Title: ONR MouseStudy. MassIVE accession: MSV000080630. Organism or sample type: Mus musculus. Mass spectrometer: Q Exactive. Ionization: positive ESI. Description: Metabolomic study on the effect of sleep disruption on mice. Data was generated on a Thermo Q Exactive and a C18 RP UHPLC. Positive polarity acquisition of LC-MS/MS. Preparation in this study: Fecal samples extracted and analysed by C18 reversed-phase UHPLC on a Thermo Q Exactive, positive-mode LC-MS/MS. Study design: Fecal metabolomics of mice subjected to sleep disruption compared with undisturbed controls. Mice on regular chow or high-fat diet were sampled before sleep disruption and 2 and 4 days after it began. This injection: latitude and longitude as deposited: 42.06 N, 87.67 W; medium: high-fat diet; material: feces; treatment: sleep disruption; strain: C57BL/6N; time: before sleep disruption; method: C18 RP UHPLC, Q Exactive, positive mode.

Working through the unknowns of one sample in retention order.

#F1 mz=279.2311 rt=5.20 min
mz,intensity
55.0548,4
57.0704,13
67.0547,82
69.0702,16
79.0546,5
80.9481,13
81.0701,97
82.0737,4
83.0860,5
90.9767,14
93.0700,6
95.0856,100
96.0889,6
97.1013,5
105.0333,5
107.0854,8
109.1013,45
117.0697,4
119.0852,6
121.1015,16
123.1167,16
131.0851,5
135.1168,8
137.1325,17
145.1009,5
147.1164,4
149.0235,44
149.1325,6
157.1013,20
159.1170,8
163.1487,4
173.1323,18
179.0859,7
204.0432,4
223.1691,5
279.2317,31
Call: Tentatively the lipid FA 18:2;O (C18H32O3, [M+H-H2O]+). Confidence 0.54.
Assigned peaks: m/z 55.0548 C4H7+ | m/z 57.0704 C4H9+ | m/z 67.0547 C5H7+ | m/z 69.0702 C5H9+ | m/z 79.0546 C6H7+ | m/z 81.0701 C6H9+ | m/z 83.0860 C6H11+ | m/z 93.0700 C7H9+ | m/z 95.0856 C7H11+ | m/z 97.1013 C7H13+ | m/z 105.0333 C7H5O+ | m/z 107.0854 C8H11+ | m/z 109.1013 C8H13+ | m/z 117.0697 C9H9+ | m/z 119.0852 C9H11+ | m/z 121.1015 C9H13+ | m/z 123.1167 C9H15+ | m/z 131.0851 C10H11+ | m/z 135.1168 C10H15+ | m/z 137.1325 C10H17+ | m/z 145.1009 C11H13+ | m/z 147.1164 C11H15+ | m/z 149.1325 C11H17+ | m/z 223.1691 C14H23O2+ | m/z 279.2317 precursor

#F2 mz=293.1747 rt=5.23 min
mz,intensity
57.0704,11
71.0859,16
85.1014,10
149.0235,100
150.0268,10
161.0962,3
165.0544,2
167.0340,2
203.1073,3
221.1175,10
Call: [M+H]+ of C17H24O4; a weak lead is 2-nonoxycarbonylbenzoic acid, CCCCCCCCCOC(=O)c1ccccc1C(=O)O or something close to it. Class: Benzene and substituted derivatives. Confidence 0.50.
Assigned peaks: m/z 57.0704 C4H9+ | m/z 71.0859 C5H11+ | m/z 85.1014 C6H13+ | m/z 149.0235 C8H5O3+ | m/z 221.1175 C13H17O3+
Possible structures for C17H24O4 [M+H]+ (probability): monoisononyl phthalate, CC(C)CCCCCCOC(=O)c1ccccc1C(=O)O, p=0.11 | 2-nonoxycarbonylbenzoic acid, CCCCCCCCCOC(=O)c1ccccc1C(=O)O, p=0.09 | not listed, p=0.80

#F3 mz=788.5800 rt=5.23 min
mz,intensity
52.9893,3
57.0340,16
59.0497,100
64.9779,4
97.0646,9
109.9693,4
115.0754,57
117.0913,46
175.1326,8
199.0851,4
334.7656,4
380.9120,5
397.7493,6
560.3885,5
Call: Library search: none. No formula scored well. Low-mass fragments fit 117.0913 C6H13O2+, 59.0497 C3H7O+, 57.0340 C3H5O+.

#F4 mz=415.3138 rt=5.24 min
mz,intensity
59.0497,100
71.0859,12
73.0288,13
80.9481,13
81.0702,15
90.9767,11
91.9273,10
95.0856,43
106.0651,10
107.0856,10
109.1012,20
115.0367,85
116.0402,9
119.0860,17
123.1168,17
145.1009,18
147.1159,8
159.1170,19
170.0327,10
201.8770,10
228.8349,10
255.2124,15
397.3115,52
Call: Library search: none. No formula scored well. Low-mass fragments fit 159.1170 C12H15+, 145.1009 C11H13+, 123.1168 C9H15+, 119.0860 C9H11+, 109.1012 C8H13+, 107.0856 C8H11+, 106.0651 C7H8N+, 95.0856 C7H11+, 81.0702 C6H9+, 73.0288 C3H5O2+, 71.0859 C5H11+, 59.0497 C3H7O+.

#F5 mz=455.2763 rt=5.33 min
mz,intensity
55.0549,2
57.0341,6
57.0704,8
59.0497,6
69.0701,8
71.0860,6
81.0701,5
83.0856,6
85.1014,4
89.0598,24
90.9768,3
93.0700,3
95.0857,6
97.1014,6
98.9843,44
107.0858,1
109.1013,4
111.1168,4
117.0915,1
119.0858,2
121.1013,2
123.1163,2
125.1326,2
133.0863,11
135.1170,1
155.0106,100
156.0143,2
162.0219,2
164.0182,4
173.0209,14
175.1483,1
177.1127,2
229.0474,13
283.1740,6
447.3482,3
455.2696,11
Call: Tentatively the lipid LPG O-15:1 (C21H43O8P, [M+H]+). Confidence 0.70.
Assigned peaks: m/z 57.0341 C3H5O+ | m/z 57.0704 C4H9+ | m/z 59.0497 C3H7O+ | m/z 69.0701 C5H9+ | m/z 71.0860 C5H11+ | m/z 81.0701 C6H9+ | m/z 83.0856 C6H11+ | m/z 85.1014 C6H13+ | m/z 89.0598 C4H9O2+ | m/z 95.0857 C7H11+ | m/z 97.1014 C7H13+ | m/z 98.9843 H4O4P+ | m/z 133.0863 C6H13O3+ | m/z 155.0106 C3H8O5P+ | m/z 173.0209 C3H10O6P+ | m/z 229.0474 C6H14O7P+

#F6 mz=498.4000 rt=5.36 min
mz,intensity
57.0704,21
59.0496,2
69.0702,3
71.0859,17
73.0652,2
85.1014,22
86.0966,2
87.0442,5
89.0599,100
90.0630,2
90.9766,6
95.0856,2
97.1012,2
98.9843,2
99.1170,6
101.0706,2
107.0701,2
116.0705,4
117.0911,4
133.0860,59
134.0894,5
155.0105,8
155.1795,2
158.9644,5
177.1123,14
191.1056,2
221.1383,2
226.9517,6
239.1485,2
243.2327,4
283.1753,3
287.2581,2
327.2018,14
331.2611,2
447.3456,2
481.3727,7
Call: [M+NH4]+ of C25H52O8; a weak lead is CCCCCCCCCCCOCCOCCOCCOCCOCCOCCOCCO or something close to it. Class: Organooxygen compounds. Confidence 0.53.
Assigned peaks: m/z 57.0704 C4H9+ | m/z 71.0859 C5H11+ | m/z 85.1014 C6H13+ | m/z 87.0442 C4H7O2+ | m/z 89.0599 C4H9O2+ | m/z 99.1170 C7H15+ | m/z 117.0911 C6H13O2+ | m/z 133.0860 C6H13O3+ | m/z 177.1123 C8H17O4+ | m/z 243.2327 C15H31O2+ | m/z 327.2018 C14H31O8+ | m/z 481.3727 C25H53O8+
Possible structures for C25H52O8 [M+NH4]+ (probability): CCCCCCCCCCCOCCOCCOCCOCCOCCOCCOCCO, p=0.53 | not listed, p=0.47

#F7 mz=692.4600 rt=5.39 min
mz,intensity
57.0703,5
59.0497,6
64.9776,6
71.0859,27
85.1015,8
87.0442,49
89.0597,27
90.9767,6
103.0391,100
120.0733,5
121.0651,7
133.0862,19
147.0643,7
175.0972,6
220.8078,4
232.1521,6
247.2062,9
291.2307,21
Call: [M+NH4]+ of C35H62O12; a weak lead is CCCCCCCCCc1ccc(OCCOCCOCCOCCOCCOCCOCCOCCOCCOCC(=O)O)cc1 or something close to it. Confidence 0.53.
Assigned peaks: m/z 57.0703 C4H9+ | m/z 59.0497 C3H7O+ | m/z 71.0859 C5H11+ | m/z 85.1015 C6H13+ | m/z 87.0442 C4H7O2+ | m/z 89.0597 C4H9O2+ | m/z 103.0391 C4H7O3+ | m/z 121.0651 C8H9O+ | m/z 133.0862 C6H13O3+ | m/z 147.0643 C6H11O4+ | m/z 175.0972 C8H15O4+ | m/z 247.2062 C17H27O+ | m/z 291.2307 C19H31O2+
Possible structures for C35H62O12 [M+NH4]+ (probability): CCCCCCCCCc1ccc(OCCOCCOCCOCCOCCOCCOCCOCCOCCOCC(=O)O)cc1, p=0.42 | CCC(C)CCC(CC)c1ccc(OCCOCCOCCOCCOCCOCCOCCOCCOCCOCC(=O)O)cc1, p=0.06 | not listed, p=0.52

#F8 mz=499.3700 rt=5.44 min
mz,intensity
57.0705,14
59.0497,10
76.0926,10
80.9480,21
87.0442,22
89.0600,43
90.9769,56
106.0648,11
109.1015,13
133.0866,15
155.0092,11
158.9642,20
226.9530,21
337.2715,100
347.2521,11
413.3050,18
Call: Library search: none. No formula scored well. Low-mass fragments fit 133.0866 C6H13O3+, 109.1015 C8H13+, 106.0648 C7H8N+, 89.0600 C4H9O2+, 87.0442 C4H7O2+, 59.0497 C3H7O+, 57.0705 C4H9+. Often a marker: 89.0600 (polyethylene glycol unit); isomers are possible.

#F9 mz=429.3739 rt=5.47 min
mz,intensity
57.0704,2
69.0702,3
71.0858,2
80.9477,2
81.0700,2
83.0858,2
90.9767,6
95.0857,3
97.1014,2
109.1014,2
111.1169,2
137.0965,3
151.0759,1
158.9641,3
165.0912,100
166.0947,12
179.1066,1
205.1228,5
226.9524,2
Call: Ion C29H49O2+, likely [M+H]+ of C29H48O2; structure open. Class: Prenol lipids. Confidence 0.74.
Assigned peaks: m/z 165.0912 C10H13O2+ | m/z 205.1228 C13H17O2+
Possible structures (probability): Cc1c(C)c2c(c(C)c1O)CCC(C)(C=CCC(C)CCCC(C)CCCC(C)C)O2 as [M+H]+, p=0.13 | Cc1c(C)c2c(c(C)c1O)CCC(C)(CCCC(C)CCCC(C)CCCC(C)(C)O)O2 as [M+H-H2O]+, p=0.07 | 13-hydroxy-alpha-tocopherol, Cc1c(C)c2c(c(C)c1O)CCC(C)(CCCC(C)CCCC(C)CCCC(C)CO)O2 as [M+H-H2O]+, p=0.04 | not listed, p=0.76

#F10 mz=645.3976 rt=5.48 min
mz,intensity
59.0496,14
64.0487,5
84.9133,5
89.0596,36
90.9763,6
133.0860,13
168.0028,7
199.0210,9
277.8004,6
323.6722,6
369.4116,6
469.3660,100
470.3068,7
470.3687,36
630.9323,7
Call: Ion C35H58NaO9+, likely [M+Na]+ of C35H58O9; structure open. Confidence 0.88.
Assigned peaks: m/z 59.0496 C3H7O+ | m/z 199.0210 C6H8NaO6+ | m/z 469.3660 C29H50NaO3+

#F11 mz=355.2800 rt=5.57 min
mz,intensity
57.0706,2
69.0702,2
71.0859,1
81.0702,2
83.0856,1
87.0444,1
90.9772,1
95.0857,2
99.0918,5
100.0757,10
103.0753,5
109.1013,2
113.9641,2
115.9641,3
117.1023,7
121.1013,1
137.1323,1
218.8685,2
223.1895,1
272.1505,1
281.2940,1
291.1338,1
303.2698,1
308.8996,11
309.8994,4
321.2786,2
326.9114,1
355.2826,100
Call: Best ion formula, uncertain: C19H40NaO4+. This ion alone may not settle the call.

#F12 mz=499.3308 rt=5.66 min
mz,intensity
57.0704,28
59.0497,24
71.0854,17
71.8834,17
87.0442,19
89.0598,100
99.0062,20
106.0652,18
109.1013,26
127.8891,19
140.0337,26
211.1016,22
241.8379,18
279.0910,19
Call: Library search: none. No formula scored well. Low-mass fragments fit 140.0337 C6H6NO3+, 109.1013 C8H13+, 106.0652 C7H8N+, 89.0598 C4H9O2+, 87.0442 C4H7O2+, 71.0854 C5H11+, 59.0497 C3H7O+, 57.0704 C4H9+. Often a marker: 89.0598 (polyethylene glycol unit); isomers are possible.

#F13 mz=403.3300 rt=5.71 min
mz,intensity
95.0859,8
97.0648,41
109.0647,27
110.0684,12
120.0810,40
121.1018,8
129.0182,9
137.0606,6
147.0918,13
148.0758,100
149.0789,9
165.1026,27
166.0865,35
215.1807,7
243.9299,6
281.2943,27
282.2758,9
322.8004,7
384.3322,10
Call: Ion C25H43N2O2+, likely [M+H]+ of C25H42N2O2; structure open. A better scan would help confirm this. Confidence 0.80.
Assigned peaks: m/z 95.0859 C7H11+ | m/z 97.0648 C6H9O+ | m/z 109.0647 C7H9O+ | m/z 120.0810 C8H10N+ | m/z 121.1018 C9H13+ | m/z 137.0606 C8H9O2+ | m/z 147.0918 C9H11N2+ | m/z 148.0758 C9H10NO+ | m/z 165.1026 C9H13N2O+ | m/z 166.0865 C9H12NO2+ | m/z 215.1807 C16H23+ | m/z 281.2943 C18H37N2+

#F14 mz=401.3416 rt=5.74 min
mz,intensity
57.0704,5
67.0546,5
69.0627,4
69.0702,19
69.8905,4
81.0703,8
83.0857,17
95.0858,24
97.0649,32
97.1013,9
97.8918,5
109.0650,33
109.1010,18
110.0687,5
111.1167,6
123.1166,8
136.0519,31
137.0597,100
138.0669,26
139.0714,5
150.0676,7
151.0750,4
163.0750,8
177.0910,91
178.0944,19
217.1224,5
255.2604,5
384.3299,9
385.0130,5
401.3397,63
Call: Best ion formula, uncertain: C27H45O2+. A better scan would help confirm this. Confidence 0.86.
Assigned peaks: m/z 57.0704 C4H9+ | m/z 67.0546 C5H7+ | m/z 69.0702 C5H9+ | m/z 81.0703 C6H9+ | m/z 83.0857 C6H11+ | m/z 95.0858 C7H11+ | m/z 97.0649 C6H9O+ | m/z 97.1013 C7H13+ | m/z 109.0650 C7H9O+ | m/z 109.1010 C8H13+ | m/z 111.1167 C8H15+ | m/z 123.1166 C9H15+ | m/z 136.0519 C8H8O2+• | m/z 137.0597 C8H9O2+ | m/z 138.0669 C8H10O2+• | m/z 151.0750 C9H11O2+ | m/z 163.0750 C10H11O2+ | m/z 177.0910 C11H13O2+ | m/z 217.1224 C14H17O2+ | m/z 401.3397 precursor

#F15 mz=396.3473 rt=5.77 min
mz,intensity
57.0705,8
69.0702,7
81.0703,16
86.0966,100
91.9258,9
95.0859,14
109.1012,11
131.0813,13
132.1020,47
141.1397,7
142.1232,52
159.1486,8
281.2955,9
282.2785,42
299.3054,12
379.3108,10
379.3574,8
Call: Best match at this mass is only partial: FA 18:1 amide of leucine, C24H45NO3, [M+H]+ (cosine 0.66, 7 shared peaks). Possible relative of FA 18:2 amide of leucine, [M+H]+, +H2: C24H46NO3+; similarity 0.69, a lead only. Candidate ion formulas, none certain: C24H46NO3+ (score 0.83, explains 66%). Top candidate: [M+H]+ of C24H45NO3. If C24H46NO3+: main product ions: 282.2785 C18H36NO+, 142.1232 C8H16NO+, 132.1020 C6H14NO2+, 109.1012 C8H13+, 95.0859 C7H11+, 86.0966 C5H12N+, 81.0703 C6H9+, 69.0702 C5H9+, 57.0705 C4H9+.
